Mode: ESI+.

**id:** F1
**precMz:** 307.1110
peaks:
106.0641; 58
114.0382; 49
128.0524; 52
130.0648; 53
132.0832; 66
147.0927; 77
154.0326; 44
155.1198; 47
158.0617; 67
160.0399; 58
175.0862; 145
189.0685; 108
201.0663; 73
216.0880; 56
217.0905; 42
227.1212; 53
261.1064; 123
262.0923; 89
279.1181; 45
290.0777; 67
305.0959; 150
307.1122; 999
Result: Composition C15H19N2O3S+; not identified further. This scan alone may not settle the call. Observed at 1.9 min.

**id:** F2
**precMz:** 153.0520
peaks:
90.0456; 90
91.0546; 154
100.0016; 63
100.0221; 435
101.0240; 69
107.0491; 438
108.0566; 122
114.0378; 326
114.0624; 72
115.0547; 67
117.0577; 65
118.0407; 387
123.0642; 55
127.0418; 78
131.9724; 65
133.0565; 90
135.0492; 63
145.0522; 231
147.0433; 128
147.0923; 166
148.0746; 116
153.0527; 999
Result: Ion formula probably C6H10NaO3+. This ion alone may not settle the call. Much of the strong signal is not assigned to this ion. Observed at 1.9 min.

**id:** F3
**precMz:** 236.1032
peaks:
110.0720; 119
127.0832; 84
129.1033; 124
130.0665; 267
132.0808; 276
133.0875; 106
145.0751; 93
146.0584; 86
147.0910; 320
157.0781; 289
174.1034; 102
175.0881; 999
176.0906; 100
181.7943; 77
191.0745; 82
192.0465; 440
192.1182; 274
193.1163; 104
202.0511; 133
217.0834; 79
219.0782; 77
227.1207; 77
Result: Ion formula probably C11H14N3O3+. Observed at 2.0 min.

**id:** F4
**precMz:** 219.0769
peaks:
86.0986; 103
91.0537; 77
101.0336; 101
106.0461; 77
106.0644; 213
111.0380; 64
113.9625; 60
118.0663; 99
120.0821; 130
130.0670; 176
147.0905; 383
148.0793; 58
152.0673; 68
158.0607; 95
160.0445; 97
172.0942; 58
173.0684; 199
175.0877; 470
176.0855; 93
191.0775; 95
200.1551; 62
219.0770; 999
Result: Likely formula C11H10N2O3 ([M+H]+, ion C11H11N2O3+). Observed at 2.0 min.

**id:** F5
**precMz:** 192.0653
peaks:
106.0657; 123 C7H8N+
115.0542; 173 C9H7+
117.0539; 78
118.0658; 410 C8H8N+
119.0471; 93
121.0109; 65
130.0655; 252 C9H8N+
132.0482; 69
132.0808; 964
145.0493; 67
146.0591; 328 C9H8NO+
147.0931; 279
157.0765; 123
158.0623; 145
163.0579; 85
164.0722; 231
165.0722; 64
174.0639; 69
174.1036; 142
175.0878; 999
176.0887; 200
192.0652; 471 precursor
Result: Ion formula probably C10H10NO3+. Observed at 2.0 min.

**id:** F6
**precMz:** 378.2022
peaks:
86.0955; 44 C5H12N+
100.0756; 135 C5H10NO+
116.0706; 406 C5H10NO2+
136.0525; 44
136.0759; 933 C8H10NO+
147.0453; 118
160.0419; 48
209.0897; 72
217.1326; 146 C13H17N2O+
218.1171; 85 C13H16NO2+
235.1486; 46 C18H19+
246.1108; 195
247.1143; 67
263.1391; 999 C14H19N2O3+
264.1405; 109
279.1344; 542 C14H19N2O4+
280.1348; 81
324.1337; 57
358.1541; 83
361.1794; 101
376.1551; 69
378.2026; 965 precursor
Result: Tentatively Val-Tyr-Pro, CC(C)C(N)C(=O)NC(Cc1ccc(O)cc1)C(=O)N1CCCC1C(=O)O or a related isomer (C19H27N3O5, [M+H]+). Observed at 2.0 min.
Structure candidates for C19H27N3O5 [M+H]+, most likely first: Val-Tyr-Pro, CC(C)C(N)C(=O)NC(Cc1ccc(O)cc1)C(=O)N1CCCC1C(=O)O: 0.13 | NCCCCC(=O)NC(Cc1ccc(O)cc1)C(=O)N1CCCC1C(=O)O (in silico): 0.11 | Tyr-Val-Pro, CC(C)C(NC(=O)C(N)Cc1ccc(O)cc1)C(=O)N1CCCC1C(=O)O: 0.07 | not listed: 0.69

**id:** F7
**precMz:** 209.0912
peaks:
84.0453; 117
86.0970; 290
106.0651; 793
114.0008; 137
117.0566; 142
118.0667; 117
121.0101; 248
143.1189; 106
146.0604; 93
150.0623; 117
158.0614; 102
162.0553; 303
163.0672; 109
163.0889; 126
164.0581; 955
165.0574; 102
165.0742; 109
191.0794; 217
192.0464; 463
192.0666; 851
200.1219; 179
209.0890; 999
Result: Ranked ion formulas (unconfirmed): C10H13N2O3+ (score 0.92, explains 47%). If right, neutral C10H12N2O3, [M+H]+. If C10H13N2O3+: peaks explained: 192.0666 C10H10NO3+, 162.0553 C9H8NO2+, 146.0604 C9H8NO+, 106.0651 C7H8N+, 84.0453 C4H6NO+. Observed at 2.0 min.

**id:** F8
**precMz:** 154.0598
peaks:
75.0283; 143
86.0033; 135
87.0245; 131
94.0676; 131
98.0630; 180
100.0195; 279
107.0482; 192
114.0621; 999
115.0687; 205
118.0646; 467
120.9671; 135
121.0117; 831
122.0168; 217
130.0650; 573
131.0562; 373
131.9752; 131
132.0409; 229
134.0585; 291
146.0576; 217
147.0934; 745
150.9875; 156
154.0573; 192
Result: Unknown. Observed at 2.0 min.

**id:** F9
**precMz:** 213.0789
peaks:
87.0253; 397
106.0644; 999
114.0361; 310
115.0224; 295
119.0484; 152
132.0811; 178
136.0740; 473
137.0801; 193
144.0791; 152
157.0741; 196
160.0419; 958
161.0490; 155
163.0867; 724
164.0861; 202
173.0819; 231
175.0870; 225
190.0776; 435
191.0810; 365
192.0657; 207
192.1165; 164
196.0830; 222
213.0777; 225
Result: Fragments with one fitting formula: 132.0811 C9H10N+, 106.0644 C7H8N+. Observed at 2.0 min.

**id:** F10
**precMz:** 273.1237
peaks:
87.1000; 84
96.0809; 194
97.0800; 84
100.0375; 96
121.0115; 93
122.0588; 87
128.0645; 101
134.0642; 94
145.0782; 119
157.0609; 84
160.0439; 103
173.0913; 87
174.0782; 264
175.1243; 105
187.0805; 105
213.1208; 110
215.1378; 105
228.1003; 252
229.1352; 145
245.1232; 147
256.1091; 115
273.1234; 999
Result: Likely formula C15H16N2O3 ([M+H]+, ion C15H17N2O3+). Observed at 2.1 min.

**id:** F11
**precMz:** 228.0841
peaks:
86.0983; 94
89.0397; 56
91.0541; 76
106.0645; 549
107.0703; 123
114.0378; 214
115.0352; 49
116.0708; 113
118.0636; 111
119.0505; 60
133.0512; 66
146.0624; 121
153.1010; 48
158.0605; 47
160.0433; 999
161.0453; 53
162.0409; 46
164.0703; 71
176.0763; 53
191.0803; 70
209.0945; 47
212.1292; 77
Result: Fragments with one fitting formula: 116.0708 C5H10NO2+, 106.0645 C7H8N+, 91.0541 C7H7+. Observed at 2.1 min.

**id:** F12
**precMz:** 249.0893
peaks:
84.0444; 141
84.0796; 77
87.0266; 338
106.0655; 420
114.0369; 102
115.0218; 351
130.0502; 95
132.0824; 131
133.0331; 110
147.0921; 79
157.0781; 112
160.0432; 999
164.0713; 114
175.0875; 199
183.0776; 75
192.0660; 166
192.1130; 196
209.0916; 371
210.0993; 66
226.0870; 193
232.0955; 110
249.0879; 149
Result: Fragments with one fitting formula: 130.0502 C5H8NO3+, 106.0655 C7H8N+, 84.0444 C4H6NO+. Observed at 2.1 min.

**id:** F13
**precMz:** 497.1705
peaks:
106.0644; 243 C7H8N+
116.0738; 58
128.0539; 120
147.0926; 123 C9H11N2+
151.0882; 64
160.0417; 101
174.0592; 315 C7H12NO2S+
175.0869; 196 C10H11N2O+
189.0701; 87
191.0855; 200
204.1313; 62
263.1077; 59 C18H15O2+
271.0992; 63
279.1172; 109
307.1105; 338 C15H19N2O3S+
308.1127; 63
324.1370; 999 C15H22N3O3S+
325.1408; 114
435.1816; 66
453.1843; 675
454.1805; 132
497.1697; 200 precursor
Result: Likely formula C21H28N4O8S ([M+H]+, ion C21H29N4O8S+). Observed at 2.2 min.
Structure candidates for C21H28N4O8S [M+H]+, most likely first: CC1(C)SC(C(NC(=O)C(NC(=O)CCC(N)C(=O)O)c2ccccc2)C(=O)O)NC1C(=O)O (in silico): 0.15 | not listed: 0.85

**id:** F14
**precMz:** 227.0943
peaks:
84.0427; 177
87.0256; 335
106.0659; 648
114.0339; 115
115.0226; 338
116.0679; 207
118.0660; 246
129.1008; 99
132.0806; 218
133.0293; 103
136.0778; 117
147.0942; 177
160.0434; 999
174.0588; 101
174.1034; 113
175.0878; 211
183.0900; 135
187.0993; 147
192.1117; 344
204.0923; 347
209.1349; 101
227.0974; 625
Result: Fragments with one fitting formula: 132.0806 C9H10N+, 118.0660 C8H8N+, 106.0659 C7H8N+. Observed at 2.2 min.

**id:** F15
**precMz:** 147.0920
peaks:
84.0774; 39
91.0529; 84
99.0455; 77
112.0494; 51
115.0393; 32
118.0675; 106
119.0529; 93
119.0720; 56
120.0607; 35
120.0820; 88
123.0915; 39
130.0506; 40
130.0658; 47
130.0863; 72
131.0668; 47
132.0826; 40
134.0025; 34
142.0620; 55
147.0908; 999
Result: Ion formula probably C9H11N2+. May be an in-source fragment. Observed at 2.2 min.

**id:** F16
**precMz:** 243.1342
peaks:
84.0435; 180 C4H6NO+
86.0960; 593 C5H12N+
87.0272; 123
106.0654; 179 C7H8N+
115.0206; 77
116.0680; 108
118.0639; 94
120.0819; 81
129.0643; 104
132.1024; 573 C6H14NO2+
133.0298; 66
146.0623; 91
148.0782; 88
160.0419; 472
191.0822; 148 C10H11N2O2+
197.1290; 696 C10H17N2O2+
198.0693; 71
212.1441; 93
223.1041; 71
226.1193; 96
228.1112; 103 C10H16N2O4+•
243.1343; 999 precursor
Result: Likely formula C11H18N2O4 ([M+H]+, ion C11H19N2O4+). Observed at 2.2 min.
Structure candidates for C11H18N2O4 [M+H]+, most likely first: Pyroglutamylleucine, CC(C)CC(NC(=O)C1CCC(=O)N1)C(=O)O: 0.19 | PyroglutamylIsoleucine, CCC(C)C(NC(=O)C1CCC(=O)N1)C(=O)O: 0.08 | not listed: 0.73

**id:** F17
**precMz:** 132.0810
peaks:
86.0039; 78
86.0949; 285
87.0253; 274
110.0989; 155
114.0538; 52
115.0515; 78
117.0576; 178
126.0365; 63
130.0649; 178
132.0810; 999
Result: Ion formula probably C9H10N+. Observed at 2.2 min.

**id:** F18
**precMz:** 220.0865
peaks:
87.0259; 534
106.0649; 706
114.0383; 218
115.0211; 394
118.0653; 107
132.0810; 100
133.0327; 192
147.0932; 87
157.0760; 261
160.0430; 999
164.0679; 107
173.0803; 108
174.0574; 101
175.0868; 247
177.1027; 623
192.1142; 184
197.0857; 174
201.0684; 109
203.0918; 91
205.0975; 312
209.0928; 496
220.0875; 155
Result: Fragments with one fitting formula: 118.0653 C8H8N+. Observed at 2.2 min.

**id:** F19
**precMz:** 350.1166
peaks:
106.0648; 999 C7H8N+
107.0673; 90
114.0037; 95
116.0688; 91
118.0654; 224 C8H8N+
160.0410; 238
164.0500; 130
174.0548; 189 C10H8NO2+
189.0747; 92
192.0485; 427 C10H10NOS+
205.0420; 334 C10H9N2OS+
206.0285; 201
212.1300; 112 C14H16N2+•
217.1399; 153
233.0383; 610 C11H9N2O2S+
234.0410; 89
240.1604; 235
277.1561; 96
333.0871; 207
335.0978; 89
348.1544; 114
350.1174; 918 precursor
Result: Tentatively Ampicillin, CC1(C)SC2C(NC(=O)C(N)c3ccccc3)C(=O)N2C1C(=O)O or a related isomer (C16H19N3O4S, [M+H]+). Observed at 2.2 min.
Structure candidates for C16H19N3O4S [M+H]+, most likely first: Ampicillin, CC1(C)SC2C(NC(=O)C(N)c3ccccc3)C(=O)N2C1C(=O)O: 0.58 | Penicillin T, CC1(C)SC2C(NC(=O)Cc3ccc(N)cc3)C(=O)N2C1C(=O)O: 0.05 | not listed: 0.37

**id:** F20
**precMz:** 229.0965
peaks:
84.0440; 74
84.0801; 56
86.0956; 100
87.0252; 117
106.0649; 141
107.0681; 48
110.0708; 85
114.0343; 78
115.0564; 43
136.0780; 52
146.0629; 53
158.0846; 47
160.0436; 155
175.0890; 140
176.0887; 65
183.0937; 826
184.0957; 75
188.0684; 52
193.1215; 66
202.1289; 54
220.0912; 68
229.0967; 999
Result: Composition C13H13N2O2+; not identified further. This scan alone may not settle the call. Observed at 2.2 min.

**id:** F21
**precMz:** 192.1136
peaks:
89.0418; 108
91.0523; 79
105.0339; 133 C7H5O+
106.0637; 261
113.0601; 87
114.0287; 75
115.0248; 99
115.0493; 113
117.0537; 126
130.0675; 128
131.0721; 94
132.0809; 757 C9H10N+
133.0852; 84
146.0602; 316 C9H8NO+
147.0939; 118
157.0763; 370 C10H9N2+
160.0430; 570
164.0554; 176
174.0598; 138
174.1066; 295
175.0861; 999 C10H11N2O+
192.1113; 178 precursor
Result: Likely formula C10H13N3O ([M+H]+, ion C10H14N3O+). This scan alone may not settle the call. Observed at 2.3 min.
Structure candidates, most likely first: 4-Hydroxydebrisoquine, N=C(N)N1Cc2ccccc2C(O)C1 as [M+H]+: 0.26 | 4-(Methylnitrosamino)-1-(3-pyridyl)-1-butanol, CN(CCCC(O)c1cccnc1)N=O as [M+H-H2O]+: 0.09 | not listed: 0.65

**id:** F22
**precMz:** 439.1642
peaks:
86.0963; 89 C5H12N+
106.0659; 227 C7H8N+
116.0704; 90 C5H10NO2+
128.0531; 215 C6H10NS+
151.0902; 140 C5H15N2OS+
160.0459; 87
174.0607; 331
175.0850; 161
177.1014; 237 C10H13N2O+
189.0715; 115
191.0843; 296 C7H15N2O2S+
213.1276; 157 C15H17O+
235.0723; 114 C11H11N2O4+
290.1131; 94 C14H16N3O4+
307.1085; 151
324.1386; 609 C15H22N3O3S+
325.1435; 98
377.1607; 90
395.1750; 999 C18H27N4O4S+
396.1802; 195
397.1739; 124
439.1639; 186 precursor
Result: Likely formula C19H26N4O6S ([M+H]+, ion C19H27N4O6S+). Observed at 2.3 min.

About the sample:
Species: Mus musculus
Acquired on: maXis
Preparation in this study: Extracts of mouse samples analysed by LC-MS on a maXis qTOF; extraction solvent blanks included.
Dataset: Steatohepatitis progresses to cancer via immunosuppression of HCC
